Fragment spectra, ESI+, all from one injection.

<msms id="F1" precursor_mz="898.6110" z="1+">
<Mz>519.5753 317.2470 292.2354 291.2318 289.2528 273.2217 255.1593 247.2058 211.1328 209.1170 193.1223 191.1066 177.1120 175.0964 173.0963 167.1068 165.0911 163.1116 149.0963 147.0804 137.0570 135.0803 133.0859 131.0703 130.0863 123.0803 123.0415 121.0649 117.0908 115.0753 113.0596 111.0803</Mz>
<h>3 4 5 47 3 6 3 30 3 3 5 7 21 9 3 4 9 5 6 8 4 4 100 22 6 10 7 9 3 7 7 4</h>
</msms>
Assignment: Tentatively CCCCCCCCCc1ccc(OCCOCCOCCOCCOCCOCCOCCOCCOCCOCCOCCOCCOCCOCCOCCO)cc1 or a related isomer (C45H84O16, [M+NH4]+). Eluted at 455 s.
Fragment ions: 111.0803 = C7H11O+ | 113.0596 = C6H9O2+ | 115.0753 = C6H11O2+ | 121.0649 = C8H9O+ | 123.0803 = C8H11O+ | 131.0703 = C6H11O3+ | 133.0859 = C6H13O3+ | 147.0804 = C10H11O+ | 149.0963 = C10H13O+ | 163.1116 = C11H15O+ | 165.0911 = C10H13O2+ | 167.1068 = C10H15O2+ | 175.0964 = C8H15O4+ | 177.1120 = C8H17O4+ | 191.1066 = C12H15O2+ | 193.1223 = C12H17O2+ | 247.2058 = C17H27O+ | 273.2217 = C19H29O+ | 291.2318 = C19H31O2+
Candidates for C45H84O16 [M+NH4]+, with the chance of each: 25% CCCCCCCCCc1ccc(OCCOCCOCCOCCOCCOCCOCCOCCOCCOCCOCCOCCOCCOCCOCCO)cc1 | 4% CCCCCC(C)(CC)c1ccc(OCCOCCOCCOCCOCCOCCOCCOCCOCCOCCOCCOCCOCCOCCOCCO)cc1 | 71% other

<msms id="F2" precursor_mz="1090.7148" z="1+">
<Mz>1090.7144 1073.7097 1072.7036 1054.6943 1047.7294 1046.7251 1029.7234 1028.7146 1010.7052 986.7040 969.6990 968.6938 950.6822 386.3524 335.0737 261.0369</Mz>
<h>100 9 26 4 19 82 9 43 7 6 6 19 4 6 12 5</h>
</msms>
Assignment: Neutral losses: H2O to 1072.7036, CO2 to 1046.7251. Eluted at 419 s.

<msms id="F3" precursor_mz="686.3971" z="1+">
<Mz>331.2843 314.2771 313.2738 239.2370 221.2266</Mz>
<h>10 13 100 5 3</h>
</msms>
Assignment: Ion formula probably C31H60NO15+. Eluted at 438 s.
Fragment ions: 239.2370 = C16H31O+ | 313.2738 = C19H37O3+ | 331.2843 = C19H39O4+

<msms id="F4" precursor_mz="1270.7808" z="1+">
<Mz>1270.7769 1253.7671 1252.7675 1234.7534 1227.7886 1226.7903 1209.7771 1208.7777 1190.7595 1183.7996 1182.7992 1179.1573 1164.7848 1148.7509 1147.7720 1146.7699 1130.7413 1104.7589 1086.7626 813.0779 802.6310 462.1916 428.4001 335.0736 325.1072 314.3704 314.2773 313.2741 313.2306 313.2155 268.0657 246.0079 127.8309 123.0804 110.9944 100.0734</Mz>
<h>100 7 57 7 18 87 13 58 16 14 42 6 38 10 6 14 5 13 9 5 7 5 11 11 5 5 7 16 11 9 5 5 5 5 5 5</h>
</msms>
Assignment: Neutral losses: H2O to 1252.7675, CO2 to 1226.7903. Small ions: 123.0804 C8H11O+. Eluted at 425 s.

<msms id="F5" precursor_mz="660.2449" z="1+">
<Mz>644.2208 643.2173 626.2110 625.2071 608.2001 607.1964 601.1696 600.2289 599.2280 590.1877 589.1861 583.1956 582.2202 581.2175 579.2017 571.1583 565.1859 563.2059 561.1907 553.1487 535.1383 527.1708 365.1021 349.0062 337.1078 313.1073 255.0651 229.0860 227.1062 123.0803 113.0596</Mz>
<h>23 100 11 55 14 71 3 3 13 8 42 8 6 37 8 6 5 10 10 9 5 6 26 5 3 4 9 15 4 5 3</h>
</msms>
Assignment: Ion formula probably C36H38NO11+. Another ion of the same compound would help confirm this. Eluted at 423 s.
Fragment ions: 123.0803 = C8H11O+ | 229.0860 = C14H13O3+ | 255.0651 = C15H11O4+ | 365.1021 = C21H17O6+ | 527.1708 = C31H27O8+ (C5H11NO3 lost) | 561.1907 = C35H29O7+ (CH9NO4 lost) | 563.2059 = C35H31O7+ (CH7NO4 lost) | 565.1859 = C34H29O8+ (C2H9NO3 lost) | 571.1583 = C32H27O10+ (C4H11NO lost) | 579.2017 = C35H31O8+ (CH7NO3 lost) | 581.2175 = C35H33O8+ (CH5NO3 lost) | 583.1956 = C34H31O9+ (C2H7NO2 lost) | 589.1861 = C36H29O8+ (H9NO3 lost) | 599.2280 = C35H35O9+ (CH3NO2 lost) | 607.1964 = C36H31O9+ (2 H2O + NH3 lost) | 625.2071 = C36H33O10+ (H2O + NH3 lost) | 643.2173 = C36H35O11+ (NH3 lost)

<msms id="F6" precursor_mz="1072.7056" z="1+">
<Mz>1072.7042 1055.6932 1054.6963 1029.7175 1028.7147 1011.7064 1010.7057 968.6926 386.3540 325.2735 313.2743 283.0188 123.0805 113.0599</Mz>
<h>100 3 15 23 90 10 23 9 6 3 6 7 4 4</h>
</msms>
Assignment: Neutral losses: H2O to 1054.6963, CO2 to 1028.7147. Eluted at 428 s.

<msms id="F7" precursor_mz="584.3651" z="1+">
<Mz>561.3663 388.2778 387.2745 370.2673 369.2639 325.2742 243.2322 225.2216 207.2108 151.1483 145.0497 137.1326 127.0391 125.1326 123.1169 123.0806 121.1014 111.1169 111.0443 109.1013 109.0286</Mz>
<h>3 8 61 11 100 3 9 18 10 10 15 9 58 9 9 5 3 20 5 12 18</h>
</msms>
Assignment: Composition C27H54NO12+; not identified further. Eluted at 421 s.
Fragment ions: 109.0286 = C6H5O2+ | 109.1013 = C8H13+ | 111.0443 = C6H7O2+ | 111.1169 = C8H15+ | 123.0806 = C8H11O+ | 123.1169 = C9H15+ | 125.1326 = C9H17+ | 127.0391 = C6H7O3+ | 137.1326 = C10H17+ | 145.0497 = C6H9O4+ | 151.1483 = C11H19+ | 207.2108 = C15H27+ | 225.2216 = C15H29O+ | 243.2322 = C15H31O2+ | 387.2745 = C21H39O6+ (C6H15NO6 lost)

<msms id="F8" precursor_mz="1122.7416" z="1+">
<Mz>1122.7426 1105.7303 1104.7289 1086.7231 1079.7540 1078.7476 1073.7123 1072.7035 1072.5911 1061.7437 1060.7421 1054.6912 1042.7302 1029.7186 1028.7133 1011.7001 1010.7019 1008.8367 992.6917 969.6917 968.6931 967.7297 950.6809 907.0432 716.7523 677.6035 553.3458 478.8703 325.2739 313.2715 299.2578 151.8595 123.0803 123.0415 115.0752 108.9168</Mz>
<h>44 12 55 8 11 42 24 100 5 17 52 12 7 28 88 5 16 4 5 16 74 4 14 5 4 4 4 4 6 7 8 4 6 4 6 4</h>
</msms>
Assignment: Neutral losses: H2O to 1104.7289. Small ions: 123.0803 C8H11O+, 115.0752 C6H11O2+. Eluted at 436 s.

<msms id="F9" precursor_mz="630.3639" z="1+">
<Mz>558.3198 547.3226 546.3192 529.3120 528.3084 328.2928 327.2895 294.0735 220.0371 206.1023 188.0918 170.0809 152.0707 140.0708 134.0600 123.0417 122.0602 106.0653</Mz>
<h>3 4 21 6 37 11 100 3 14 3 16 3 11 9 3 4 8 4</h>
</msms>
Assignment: Small ions: 152.0707 C8H10NO2+, 140.0708 C7H10NO2+, 122.0602 C7H8NO+. Eluted at 435 s.

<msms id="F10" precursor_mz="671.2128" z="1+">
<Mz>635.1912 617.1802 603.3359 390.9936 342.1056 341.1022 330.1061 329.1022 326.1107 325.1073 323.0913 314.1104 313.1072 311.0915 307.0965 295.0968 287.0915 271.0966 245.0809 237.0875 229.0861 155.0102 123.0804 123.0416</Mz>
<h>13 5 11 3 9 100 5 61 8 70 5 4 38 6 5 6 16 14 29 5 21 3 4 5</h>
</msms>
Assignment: Neutral losses: 2 H2O to 635.1912. Ranked ion formulas (unconfirmed): C25H39N2O19+ (93% of fragment height). Eluted at 435 s.

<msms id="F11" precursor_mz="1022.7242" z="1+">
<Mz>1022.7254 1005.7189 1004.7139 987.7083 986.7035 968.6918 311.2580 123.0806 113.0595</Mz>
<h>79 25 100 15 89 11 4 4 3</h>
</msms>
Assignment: Neutral losses: H2O to 1004.7139, 2 H2O to 986.7035, 3 H2O to 968.6918. Eluted at 422 s.

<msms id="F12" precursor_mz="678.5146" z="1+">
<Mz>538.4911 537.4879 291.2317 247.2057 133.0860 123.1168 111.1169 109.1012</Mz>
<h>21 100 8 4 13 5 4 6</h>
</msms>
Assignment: Ranked ion formulas (unconfirmed): C36H72NO10+ (90% of fragment height). Top candidate: [M+NH4]+ of C36H68O10. Under C36H72NO10+: assigned ions: 537.4879 C34H65O4+, 291.2317 C19H31O2+, 123.1168 C9H15+, 111.1169 C8H15+, 109.1012 C8H13+. Eluted at 456 s.

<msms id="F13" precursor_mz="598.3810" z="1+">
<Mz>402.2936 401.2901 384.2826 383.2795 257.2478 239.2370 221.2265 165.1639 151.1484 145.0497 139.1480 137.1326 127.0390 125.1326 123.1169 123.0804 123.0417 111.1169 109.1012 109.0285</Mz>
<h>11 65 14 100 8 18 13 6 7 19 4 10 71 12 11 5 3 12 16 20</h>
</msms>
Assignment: Small ions: 165.1639 C12H21+, 151.1484 C11H19+, 145.0497 C6H9O4+, 137.1326 C10H17+, 127.0390 C6H7O3+, 125.1326 C9H17+, 123.1169 C9H15+, 111.1169 C8H15+, 109.1012 C8H13+, 109.0285 C6H5O2+. Eluted at 436 s.

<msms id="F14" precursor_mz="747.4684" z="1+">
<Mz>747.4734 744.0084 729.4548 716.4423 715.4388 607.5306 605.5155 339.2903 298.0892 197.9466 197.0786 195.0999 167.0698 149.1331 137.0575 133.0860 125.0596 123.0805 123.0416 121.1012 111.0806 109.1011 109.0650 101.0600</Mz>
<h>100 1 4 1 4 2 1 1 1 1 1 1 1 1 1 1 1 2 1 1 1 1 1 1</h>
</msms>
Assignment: Small ions: 133.0860 C6H13O3+, 125.0596 C7H9O2+, 123.0805 C8H11O+, 121.1012 C9H13+, 111.0806 C7H11O+, 109.1011 C8H13+, 109.0650 C7H9O+, 101.0600 C5H9O2+. Eluted at 471 s.

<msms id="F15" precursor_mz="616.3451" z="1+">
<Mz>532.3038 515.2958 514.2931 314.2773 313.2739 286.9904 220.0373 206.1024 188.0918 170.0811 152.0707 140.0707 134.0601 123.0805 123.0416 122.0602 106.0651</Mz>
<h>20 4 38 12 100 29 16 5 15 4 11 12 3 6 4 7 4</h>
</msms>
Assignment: Likely formula C27H54NO12P ([M+H]+, ion C27H55NO12P+). Likely class: Glycerophospholipids. Eluted at 426 s.
Fragment ions: 122.0602 = C7H8NO+ | 123.0805 = C8H11O+ | 140.0707 = C7H10NO2+ | 152.0707 = C8H10NO2+ | 170.0811 = C8H12NO3+ | 188.0918 = C8H14NO4+ | 206.1024 = C8H16NO5+ | 220.0373 = C7H11NO5P+ | 313.2739 = C19H37O3+ | 514.2931 = C26H45NO7P+ (CH10O5 lost) | 532.3038 = C26H47NO8P+ (CH8O4 lost)
Candidates for C27H54NO12P [M+H]+, with the chance of each: 41% CCCCCCCCCCCCCCCC(=O)OCC(O)COP(=O)(O)OCCNCC1(O)OCC(O)C(O)C1O | 13% CCCCCCCCCCCCCCCC(=O)OC(CO)COP(=O)(O)OCCNCC1(O)OCC(O)C(O)C1O | 46% other

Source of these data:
Instrument: Q Exactive
Run type: pooled QC
Method: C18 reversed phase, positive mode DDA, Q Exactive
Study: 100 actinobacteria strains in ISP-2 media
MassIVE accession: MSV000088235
